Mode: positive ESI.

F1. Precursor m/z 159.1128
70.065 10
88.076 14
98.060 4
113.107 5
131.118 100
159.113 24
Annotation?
Likely 4-(2-hydroxyethyl)piperazine-1-carbaldehyde, O=CN1CCN(CCO)CC1 (C7H14N2O2, [M+H]+). tR 529 s. CE 35.
Peak formulas, by exact mass: 159.113 = C7H15N2O2+ precursor; 131.118 = C6H15N2O+ (CO lost); 113.107 = C6H13N2+ (CH2O2 lost); 98.060 = C5H8NO+ (C2H7NO lost); 88.076 = C4H10NO+ (C3H5NO lost); 70.065 = C4H8N+ (C3H7NO2 lost)
Structure candidates for C7H14N2O2 [M+H]+, most likely first: 4-(2-hydroxyethyl)piperazine-1-carbaldehyde, O=CN1CCN(CCO)CC1: 74%; 1-(2-hydroxyethyl)-3-methylpiperazin-2-one, CC1NCCN(CCO)C1=O: 3%; not listed: 23%

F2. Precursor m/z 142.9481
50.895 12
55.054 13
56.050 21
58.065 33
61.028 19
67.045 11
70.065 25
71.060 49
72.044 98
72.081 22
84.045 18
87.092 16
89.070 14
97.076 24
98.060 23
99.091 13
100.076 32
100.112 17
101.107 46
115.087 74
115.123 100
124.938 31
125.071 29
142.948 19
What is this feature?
Mass differences fit H2O to 124.938. tR 525 s. CE 35.

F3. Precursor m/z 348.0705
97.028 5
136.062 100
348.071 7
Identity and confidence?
Tentatively adenosine 5'-monophosphate, Nc1ncnc2c1ncn2C1OC(COP(=O)(O)O)C(O)C1O or a related isomer (C10H14N5O7P, [M+H]+). tR 528 s. CE 35.
Peak formulas, by exact mass: 348.071 = C10H15N5O7P+ precursor; 136.062 = C5H6N5+; 97.028 = C5H5O2+
Structure candidates, most likely first: adenosine 5'-monophosphate, Nc1ncnc2c1ncn2C1OC(COP(=O)(O)O)C(O)C1O as [M+H]+: 41%; 2'-Adenylic acid, Nc1ncnc2c1ncn2C1OC(CO)C(O)C1OP(=O)(O)O as [M+H]+: 7%; 3'-AMP, Nc1ncnc2c1ncn2C1OC(CO)C(OP(=O)(O)O)C1O as [M+H]+: 5%; Nc1ncnc2c1ncn2C1OC(CO)C(O[P+](O)(O)O)C1O as [M]+: 3%; not listed: 44%

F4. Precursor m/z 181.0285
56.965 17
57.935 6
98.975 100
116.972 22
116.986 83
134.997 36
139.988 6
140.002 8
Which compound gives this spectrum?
Likely inorganic or metal-containing ion. tR 520 s. CE 35.

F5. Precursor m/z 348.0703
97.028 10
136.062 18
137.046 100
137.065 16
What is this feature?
[M+H]+ of C10H14N5O7P; probably adenosine 5'-monophosphate, Nc1ncnc2c1ncn2C1OC(COP(=O)(O)O)C(O)C1O or a near isomer. tR 523 s. CE 35.
Peak formulas, by exact mass: 137.046 = C5H5N4O+; 136.062 = C5H6N5+; 97.028 = C5H5O2+
Structure candidates for C10H14N5O7P [M+H]+, most likely first: adenosine 5'-monophosphate, Nc1ncnc2c1ncn2C1OC(COP(=O)(O)O)C(O)C1O: 20%; 2'-Adenylic acid, Nc1ncnc2c1ncn2C1OC(CO)C(O)C1OP(=O)(O)O: 3%; 7-(5-O-phosphono-ribofuranosyl)-7H-purin-2-amine, N=c1nc2ncn(C3OC(COP(=O)(O)O)C(O)C3O)c2c[nH]1: 3%; not listed: 74%

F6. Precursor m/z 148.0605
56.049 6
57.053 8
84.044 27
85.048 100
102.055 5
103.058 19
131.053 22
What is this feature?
The ion is C5H10NO4+. Some main peaks are unassigned, so the spectrum may be mixed. tR 523 s. CE 35.

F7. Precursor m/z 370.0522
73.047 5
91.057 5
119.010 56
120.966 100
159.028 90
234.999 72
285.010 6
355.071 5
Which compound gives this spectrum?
The ion is C10H14N5NaO7P+. tR 523 s. CE 35.

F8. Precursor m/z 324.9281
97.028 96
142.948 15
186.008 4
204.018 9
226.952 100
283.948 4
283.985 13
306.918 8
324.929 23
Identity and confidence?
Likely inorganic or metal-containing ion. A better scan would help confirm this. tR 525 s. CE 35.

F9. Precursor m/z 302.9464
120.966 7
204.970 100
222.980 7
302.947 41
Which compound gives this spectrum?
Likely inorganic or metal-containing ion. A better scan would help confirm this. tR 525 s. CE 35.

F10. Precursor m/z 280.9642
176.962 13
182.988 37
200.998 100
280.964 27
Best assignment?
Mass differences fit HPO3 to 200.998, H3PO4 to 182.988. tR 526 s. CE 35.

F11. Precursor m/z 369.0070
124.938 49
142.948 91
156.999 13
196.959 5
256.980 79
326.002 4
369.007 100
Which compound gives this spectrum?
Likely inorganic or metal-containing ion. tR 522 s. CE 35.

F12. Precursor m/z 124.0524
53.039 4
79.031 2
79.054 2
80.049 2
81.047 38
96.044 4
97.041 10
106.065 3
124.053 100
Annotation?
Mass differences fit HCN to 97.041, HNCO to 81.047. By mass alone: 96.044 C5H6NO+, 80.049 C5H6N+, 79.054 C6H7+, 53.039 C4H5+. tR 528 s. CE 35.

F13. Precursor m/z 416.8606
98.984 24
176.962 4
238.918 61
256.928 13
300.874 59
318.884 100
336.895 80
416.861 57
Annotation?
Likely inorganic or metal-containing ion. tR 527 s. CE 35.

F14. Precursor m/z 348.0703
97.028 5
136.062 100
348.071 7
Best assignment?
Tentatively adenosine 5'-monophosphate, Nc1ncnc2c1ncn2C1OC(COP(=O)(O)O)C(O)C1O or a related isomer (C10H14N5O7P, [M+H]+). tR 522 s. CE 35.
Peak formulas, by exact mass: 348.071 = C10H15N5O7P+ precursor; 136.062 = C5H6N5+; 97.028 = C5H5O2+
Structure candidates for C10H14N5O7P [M+H]+, most likely first: adenosine 5'-monophosphate, Nc1ncnc2c1ncn2C1OC(COP(=O)(O)O)C(O)C1O: 47%; 2'-Adenylic acid, Nc1ncnc2c1ncn2C1OC(CO)C(O)C1OP(=O)(O)O: 7%; 3'-AMP, Nc1ncnc2c1ncn2C1OC(CO)C(OP(=O)(O)O)C1O: 4%; Alpha-adenosine monophosphate, Nc1ncnc2ncn(C3OC(COP(=O)(O)O)C(O)C3O)c12: 3%; not listed: 39%

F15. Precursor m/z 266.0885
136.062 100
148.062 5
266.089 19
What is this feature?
[M+H]+ of C10H11N5O4; best candidate, uncertain: Adenosine dialdehyde, Nc1ncnc2c1ncn2C(C=O)OC(C=O)CO. tR 521 s. CE 35.
Peak formulas, by exact mass: 266.089 = C10H12N5O4+ precursor; 148.062 = C6H6N5+ (C4H6O4 lost); 136.062 = C5H6N5+ (C5H6O4 lost)
Structure candidates for C10H11N5O4 [M+H]+, most likely first: Adenosine dialdehyde, Nc1ncnc2c1ncn2C(C=O)OC(C=O)CO: 54%; 5'-dehydroadenosine, Nc1ncnc2c1ncn2C1OC(C=O)C(O)C1O: 10%; not listed: 36%

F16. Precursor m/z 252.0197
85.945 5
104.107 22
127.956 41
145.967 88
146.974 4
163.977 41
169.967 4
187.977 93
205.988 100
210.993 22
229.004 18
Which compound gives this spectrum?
Likely inorganic or metal-containing ion. tR 525 s. CE 35.

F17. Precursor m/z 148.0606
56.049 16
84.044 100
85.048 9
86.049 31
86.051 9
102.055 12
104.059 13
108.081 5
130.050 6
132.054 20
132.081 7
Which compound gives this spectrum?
Likely glutamic acid, NC(CCC(=O)O)C(=O)O (C5H9NO4, [M+H]+). tR 525 s. CE 35.
Peak formulas, by exact mass: 130.050 = C5H8NO3+ (H2O lost); 102.055 = C4H8NO2+ (CH2O2 lost); 84.044 = C4H6NO+ (CH2O2 + H2O lost); 56.049 = C3H6N+ (C2H4O4 lost)
Structure candidates for C5H9NO4 [M+H]+, most likely first: glutamic acid, NC(CCC(=O)O)C(=O)O: 82%; not listed: 18%

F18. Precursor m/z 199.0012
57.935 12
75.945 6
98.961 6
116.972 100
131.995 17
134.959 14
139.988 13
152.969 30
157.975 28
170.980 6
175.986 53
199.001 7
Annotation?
Likely inorganic or metal-containing ion. tR 521 s. CE 35.

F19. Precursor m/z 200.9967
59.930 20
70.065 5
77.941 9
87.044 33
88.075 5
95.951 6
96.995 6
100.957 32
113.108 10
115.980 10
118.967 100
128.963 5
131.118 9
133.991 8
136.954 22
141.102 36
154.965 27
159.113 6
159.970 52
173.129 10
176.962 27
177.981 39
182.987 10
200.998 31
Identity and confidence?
Likely inorganic or metal-containing ion. tR 525 s. CE 35.

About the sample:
Organism or sample type: Homo sapiens
Instrument: Thermo Orbitrap Fusion Lumos Tribrid
Run details: method: HILIC positive mode; material: pre-infusion CD19 CAR-T cells; clinical group: leukemia; outcome: Long term responders; sample source: CAR-T cells
Project: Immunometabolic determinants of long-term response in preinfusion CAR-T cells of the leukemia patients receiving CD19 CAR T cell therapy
